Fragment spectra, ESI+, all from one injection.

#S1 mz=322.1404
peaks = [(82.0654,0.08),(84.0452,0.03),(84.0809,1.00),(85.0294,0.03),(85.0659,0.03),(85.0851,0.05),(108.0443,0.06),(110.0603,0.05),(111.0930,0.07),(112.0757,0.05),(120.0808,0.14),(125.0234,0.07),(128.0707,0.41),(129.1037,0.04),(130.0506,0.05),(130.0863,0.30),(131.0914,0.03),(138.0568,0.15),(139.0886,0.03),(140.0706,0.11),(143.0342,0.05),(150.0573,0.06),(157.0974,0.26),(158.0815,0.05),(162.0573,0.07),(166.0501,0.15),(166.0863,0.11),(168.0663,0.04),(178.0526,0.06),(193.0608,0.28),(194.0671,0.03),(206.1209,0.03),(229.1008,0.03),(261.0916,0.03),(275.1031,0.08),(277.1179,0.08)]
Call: Tentative composition C15H20N3O5+. Retention 33 s.
Peak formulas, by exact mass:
  277.1179 C14H17N2O4+ (CH3NO lost)
  275.1031 C14H15N2O4+ (CH5NO lost)
  193.0608 C9H9N2O3+
  166.0863 C9H12NO2+
  166.0501 C8H8NO3+
  158.0815 C7H12NO3+
  157.0974 C7H13N2O2+
  143.0342 C6H7O4+
  140.0706 C7H10NO2+
  130.0863 C6H12NO2+
  130.0506 C5H8NO3+
  128.0707 C6H10NO2+
  125.0234 C6H5O3+
  120.0808 C8H10N+
  112.0757 C6H10NO+
  110.0603 C6H8NO+
  108.0443 C6H6NO+
  84.0809 C5H10N+
  82.0654 C5H8N+

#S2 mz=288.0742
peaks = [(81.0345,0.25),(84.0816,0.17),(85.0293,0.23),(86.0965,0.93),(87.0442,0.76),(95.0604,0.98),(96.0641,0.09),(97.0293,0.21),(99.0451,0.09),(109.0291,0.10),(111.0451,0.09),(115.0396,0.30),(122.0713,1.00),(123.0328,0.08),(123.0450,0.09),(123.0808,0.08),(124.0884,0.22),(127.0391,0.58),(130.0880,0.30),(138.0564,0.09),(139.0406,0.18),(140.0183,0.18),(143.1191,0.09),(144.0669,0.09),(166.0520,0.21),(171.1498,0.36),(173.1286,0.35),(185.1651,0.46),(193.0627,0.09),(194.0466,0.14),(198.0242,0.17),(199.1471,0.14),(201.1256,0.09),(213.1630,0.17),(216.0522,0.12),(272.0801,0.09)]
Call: By mass alone: 127.0391 C6H7O3+, 123.0808 C8H11O+, 122.0713 C6H8N3+, 115.0396 C5H7O3+, 109.0291 C6H5O2+, 95.0604 C5H7N2+, 87.0442 C4H7O2+, 86.0965 C5H12N+, 84.0816 C5H10N+. Possible markers: 86.0965 (leucine or isoleucine immonium), 84.0816 (lysine or pipecolate immonium). Retention 34 s.

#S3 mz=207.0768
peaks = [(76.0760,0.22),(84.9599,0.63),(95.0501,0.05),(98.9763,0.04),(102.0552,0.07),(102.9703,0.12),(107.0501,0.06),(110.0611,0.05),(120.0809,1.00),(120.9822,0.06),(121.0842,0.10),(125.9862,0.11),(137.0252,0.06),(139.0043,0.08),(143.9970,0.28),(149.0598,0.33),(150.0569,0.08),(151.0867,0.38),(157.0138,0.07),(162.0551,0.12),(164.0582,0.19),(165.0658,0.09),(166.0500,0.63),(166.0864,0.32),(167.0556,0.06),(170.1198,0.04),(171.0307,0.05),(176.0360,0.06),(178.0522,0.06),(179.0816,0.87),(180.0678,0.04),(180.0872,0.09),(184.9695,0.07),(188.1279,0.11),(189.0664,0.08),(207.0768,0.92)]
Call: Tentative composition C10H11N2O3+. Retention 36 s.
Peak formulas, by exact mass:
  207.0768 C10H11N2O3+ precursor
  189.0664 C10H9N2O2+ (H2O lost)
  179.0816 C9H11N2O2+ (CO lost)
  166.0500 C8H8NO3+ (C2H3N lost)
  165.0658 C8H9N2O2+ (C2H2O lost)
  164.0582 C8H8N2O2+•
  162.0551 C9H8NO2+ (CH3NO lost)
  151.0867 C8H11N2O+ (C2O2 lost)
  149.0598 C9H9O2+ (CH2N2O lost)
  120.0809 C8H10N+ (C2HNO3 lost)
  107.0501 C7H7O+
  102.0552 C4H8NO2+
  95.0501 C6H7O+

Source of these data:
Source: Zea mays
Acquired on: Q-Exactive
Study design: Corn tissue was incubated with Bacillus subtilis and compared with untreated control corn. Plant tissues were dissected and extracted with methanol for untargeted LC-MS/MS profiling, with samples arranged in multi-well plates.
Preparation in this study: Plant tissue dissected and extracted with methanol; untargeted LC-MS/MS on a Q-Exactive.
Extract: methanol
Material: corn plant tissue
Treatment: untreated control
Dataset: Corn-Bacillus Interaction V
Keywords: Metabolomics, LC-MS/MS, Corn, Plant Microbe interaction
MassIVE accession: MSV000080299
